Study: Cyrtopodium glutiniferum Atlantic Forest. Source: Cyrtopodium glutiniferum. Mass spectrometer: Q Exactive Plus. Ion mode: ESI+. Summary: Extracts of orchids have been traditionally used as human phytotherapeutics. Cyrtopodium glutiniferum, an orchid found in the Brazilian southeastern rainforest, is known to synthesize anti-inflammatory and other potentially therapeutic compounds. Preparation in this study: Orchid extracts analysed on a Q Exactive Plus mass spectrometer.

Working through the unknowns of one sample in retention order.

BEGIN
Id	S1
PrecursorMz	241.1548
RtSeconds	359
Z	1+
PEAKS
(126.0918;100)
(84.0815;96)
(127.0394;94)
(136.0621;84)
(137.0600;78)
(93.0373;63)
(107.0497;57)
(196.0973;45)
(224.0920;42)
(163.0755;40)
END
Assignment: Ion formula probably C12H21N2O3+. (p = 0.63).
Peak formulas, by exact mass: 196.0973 C10H14NO3+; 163.0755 C10H11O2+; 137.0600 C8H9O2+; 127.0394 C6H7O3+; 126.0918 C7H12NO+; 107.0497 C7H7O+; 84.0815 C5H10N+

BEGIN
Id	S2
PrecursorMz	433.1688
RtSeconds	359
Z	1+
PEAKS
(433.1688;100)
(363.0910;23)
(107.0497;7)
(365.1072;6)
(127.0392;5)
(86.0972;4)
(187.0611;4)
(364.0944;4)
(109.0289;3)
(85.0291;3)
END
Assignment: Neutral losses: C5H8 to 365.1072. By mass alone: 127.0392 C6H7O3+, 109.0289 C6H5O2+, 107.0497 C7H7O+, 86.0972 C5H12N+, 85.0291 C4H5O2+. Commonly read as 86.0972 (leucine or isoleucine immonium), though other structures fit.

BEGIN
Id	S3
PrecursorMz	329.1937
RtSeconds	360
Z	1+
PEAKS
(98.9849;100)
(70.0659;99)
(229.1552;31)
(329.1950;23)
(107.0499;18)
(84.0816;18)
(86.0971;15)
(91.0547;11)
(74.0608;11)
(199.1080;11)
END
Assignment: By mass alone: 107.0499 C7H7O+, 91.0547 C7H7+, 86.0971 C5H12N+, 84.0816 C5H10N+, 74.0608 C3H8NO+. Commonly read as 86.0971 (leucine or isoleucine immonium), 84.0816 (lysine or pipecolate immonium), though other structures fit.

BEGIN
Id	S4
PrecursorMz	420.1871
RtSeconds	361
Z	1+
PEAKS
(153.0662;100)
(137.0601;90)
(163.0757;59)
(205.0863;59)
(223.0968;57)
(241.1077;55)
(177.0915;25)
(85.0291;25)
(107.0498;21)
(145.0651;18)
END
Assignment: Likely formula C18H26O10 ([M+NH4]+, ion C18H30NO10+). (p = 0.99).
Peak formulas, by exact mass: 241.1077 C12H17O5+; 223.0968 C12H15O4+; 205.0863 C12H13O3+; 177.0915 C11H13O2+; 163.0757 C10H11O2+; 145.0651 C10H9O+; 137.0601 C8H9O2+; 107.0498 C7H7O+; 85.0291 C4H5O2+

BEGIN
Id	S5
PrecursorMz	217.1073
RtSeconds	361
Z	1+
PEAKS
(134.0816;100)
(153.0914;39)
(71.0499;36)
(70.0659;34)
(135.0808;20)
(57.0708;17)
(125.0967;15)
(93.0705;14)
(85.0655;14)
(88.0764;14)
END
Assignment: Neutral losses: CH2O2 + H2O to 153.0914, C5H8O4 to 85.0655, C6H10O4 to 71.0499. By mass alone: 125.0967 C8H13O+, 93.0705 C7H9+, 88.0764 C4H10NO+, 85.0655 C5H9O+, 71.0499 C4H7O+, 70.0659 C4H8N+. Commonly read as 70.0659 (proline immonium), though other structures fit.

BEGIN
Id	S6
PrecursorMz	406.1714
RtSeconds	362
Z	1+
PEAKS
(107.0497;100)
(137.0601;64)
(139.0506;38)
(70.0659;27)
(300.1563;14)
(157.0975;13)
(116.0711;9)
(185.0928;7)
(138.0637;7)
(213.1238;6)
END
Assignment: Ion formula probably C17H28NO10+. (p = 0.65).
Peak formulas, by exact mass: 137.0601 C8H9O2+; 107.0497 C7H7O+

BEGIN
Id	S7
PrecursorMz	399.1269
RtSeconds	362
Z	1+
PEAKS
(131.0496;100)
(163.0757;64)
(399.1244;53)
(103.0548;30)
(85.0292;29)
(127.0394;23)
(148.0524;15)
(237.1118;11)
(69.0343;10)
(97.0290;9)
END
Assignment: By mass alone: 127.0394 C6H7O3+, 103.0548 C8H7+, 97.0290 C5H5O2+, 85.0292 C4H5O2+, 69.0343 C4H5O+.

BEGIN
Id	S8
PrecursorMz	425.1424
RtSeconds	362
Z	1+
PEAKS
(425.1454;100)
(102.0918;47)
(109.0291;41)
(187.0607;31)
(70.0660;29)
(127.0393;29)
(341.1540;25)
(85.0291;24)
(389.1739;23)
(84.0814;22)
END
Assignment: By mass alone: 127.0393 C6H7O3+, 109.0291 C6H5O2+, 102.0918 C5H12NO+, 85.0291 C4H5O2+, 84.0814 C5H10N+. Commonly read as 84.0814 (lysine or pipecolate immonium), though other structures fit.
